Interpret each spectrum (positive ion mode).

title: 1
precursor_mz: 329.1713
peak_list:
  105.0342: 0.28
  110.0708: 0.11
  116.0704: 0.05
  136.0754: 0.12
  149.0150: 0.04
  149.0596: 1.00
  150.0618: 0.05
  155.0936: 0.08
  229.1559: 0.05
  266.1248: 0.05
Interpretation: Small ions: 116.0704 C5H10NO2+, 110.0708 C5H8N3+. No confident formula. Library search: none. Elutes at 2.6 min.

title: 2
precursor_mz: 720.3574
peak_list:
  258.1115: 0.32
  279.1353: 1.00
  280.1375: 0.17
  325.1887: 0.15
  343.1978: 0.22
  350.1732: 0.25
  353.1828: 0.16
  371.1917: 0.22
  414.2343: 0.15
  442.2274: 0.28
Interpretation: Tentative composition C33H50N7O11+. Confidence 0.52. Elutes at 3.1 min.

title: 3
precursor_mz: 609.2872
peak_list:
  86.0965: 0.19  # C5H12N+
  157.1317: 0.12
  185.0565: 0.46
  203.0669: 0.20
  223.1068: 0.16
  256.0930: 1.00  # C10H14N3O5+
  257.0964: 0.10
  274.1041: 0.62  # C10H16N3O6+
  359.1917: 0.10
  387.1866: 0.12  # C16H27N4O7+
Interpretation: Tentative composition C27H41N6O10+. Confidence 0.56. Elutes at 3.3 min.
Possible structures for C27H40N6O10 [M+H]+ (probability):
CCC(C)C(NC(=O)C(CCC(=O)O)NC(=O)CNC(=O)C(N)CO)C(=O)NCC(=O)NC(Cc1ccccc1)C(=O)O (in silico): 0.12
something else: 0.88

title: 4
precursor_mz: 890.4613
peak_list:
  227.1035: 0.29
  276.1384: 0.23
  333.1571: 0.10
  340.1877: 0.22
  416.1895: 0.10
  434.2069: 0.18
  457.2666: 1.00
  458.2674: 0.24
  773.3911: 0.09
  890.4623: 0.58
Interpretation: C41H64N9O13+; most likely C41H63N9O13 as [M+H]+. No structure assigned. Confidence 0.82. Elutes at 3.5 min.

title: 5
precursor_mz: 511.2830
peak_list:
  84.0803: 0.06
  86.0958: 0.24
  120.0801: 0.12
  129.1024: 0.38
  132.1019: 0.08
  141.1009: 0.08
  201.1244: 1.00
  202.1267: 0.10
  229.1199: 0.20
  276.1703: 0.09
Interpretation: Small ions: 120.0801 C8H10N+, 86.0958 C5H12N+, 84.0803 C5H10N+. Often a marker: 86.0958 (leucine or isoleucine immonium); isomers are possible. No confident formula. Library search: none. Elutes at 3.7 min.

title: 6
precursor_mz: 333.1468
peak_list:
  105.0337: 0.28  # C7H5O+
  149.0602: 1.00  # C9H9O2+
  150.0633: 0.10
  255.1134: 0.08
Interpretation: Tentative composition C17H26KO4+. This ion alone may not settle the call. Confidence 0.61. Elutes at 3.8 min.

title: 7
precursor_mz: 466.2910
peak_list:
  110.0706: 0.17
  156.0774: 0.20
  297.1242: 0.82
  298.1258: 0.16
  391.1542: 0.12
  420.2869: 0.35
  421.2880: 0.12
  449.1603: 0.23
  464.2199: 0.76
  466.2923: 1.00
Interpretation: Mass differences fit CH2O2 to 420.2869. Small ions: 110.0706 C5H8N3+. Often a marker: 110.0706 (histidine immonium); isomers are possible. No confident formula. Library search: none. Elutes at 4.2 min.

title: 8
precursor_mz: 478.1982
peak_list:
  297.1236: 0.23  # C17H17N2O3+
  318.1605: 0.31  # C20H20N3O+
  346.1557: 0.22  # C21H20N3O2+
  377.1740: 0.23
  390.1760: 0.21
  407.0545: 0.22
  418.1779: 0.24  # C24H24N3O4+ (C2H4O2 lost)
  450.2037: 0.53  # C25H28N3O5+ (CO lost)
  451.2069: 0.25
  478.1963: 1.00  # precursor
Interpretation: Tentative composition C26H28N3O6+. Confidence 0.79. Elutes at 4.5 min.

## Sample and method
Organism or sample type: Homo sapiens
Acquired on: maXis
Preparation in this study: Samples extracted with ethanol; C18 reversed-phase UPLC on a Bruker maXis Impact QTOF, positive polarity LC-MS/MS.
Clinical group: healthy late preterm infant
Method: C18 RP-UPLC maXis Impact positive mode
Material: feces
Repository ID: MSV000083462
